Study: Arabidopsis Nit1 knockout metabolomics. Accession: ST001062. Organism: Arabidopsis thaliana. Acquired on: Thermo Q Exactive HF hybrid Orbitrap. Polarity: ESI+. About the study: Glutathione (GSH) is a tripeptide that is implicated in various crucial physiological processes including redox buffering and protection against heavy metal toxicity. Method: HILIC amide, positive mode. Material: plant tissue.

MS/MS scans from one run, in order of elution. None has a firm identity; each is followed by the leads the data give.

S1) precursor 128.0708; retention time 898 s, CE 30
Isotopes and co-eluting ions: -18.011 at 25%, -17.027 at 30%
70.053:13 82.065:75[C5H8N+ loss of CH2O2] 100.075:24[C5H10NO+ loss of CO] 110.060:19[C6H8NO+ loss of H2O] 128.071:100[C6H10NO2+ (precursor)]
C6H10NO2+; most likely C6H9NO2 as [M+H]+. No structure assigned.

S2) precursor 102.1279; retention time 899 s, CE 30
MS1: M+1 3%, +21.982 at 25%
56.050:17 58.065:10[C3H8N+ loss of C3H8] 60.045:2 74.060:5 74.097:18[C4H12N+ loss of C2H4] 84.044:2 85.028:3 102.128:100[C6H16N+ (precursor)]
Likely Triethylamine, CCN(CC)CC (C6H15N, [M+H]+).
Candidates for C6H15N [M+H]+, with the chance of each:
- Triethylamine, CCN(CC)CC (0.73)
- other (0.27)

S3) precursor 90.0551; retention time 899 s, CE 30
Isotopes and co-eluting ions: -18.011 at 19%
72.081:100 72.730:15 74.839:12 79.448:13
The ion is C3H8NO2+. This scan alone may not settle the call. Much of the strong signal is not assigned to this ion.

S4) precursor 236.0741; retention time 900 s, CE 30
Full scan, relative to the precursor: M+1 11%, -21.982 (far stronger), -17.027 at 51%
51.066:7 59.212:7 71.561:7 97.743:9 115.793:9 141.000:17[C6H5O2S+ loss of C6H9N] 149.417:7 180.669:7 219.047:100[C12H11O2S+ loss of NH3]
The ion is C12H14NO2S+.

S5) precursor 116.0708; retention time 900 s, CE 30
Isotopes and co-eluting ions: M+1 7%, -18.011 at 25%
70.065:100[C4H8N+ loss of CH2O2] 116.071:22[C5H10NO2+ (precursor)]
C5H10NO2+; most likely C5H9NO2 as [M+H]+. No structure assigned. Likely class: Carboxylic acids and derivatives. This scan alone may not settle the call.
Candidates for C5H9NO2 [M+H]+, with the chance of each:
- Proline, O=C(O)C1CCCN1 (0.32)
- other (0.68)
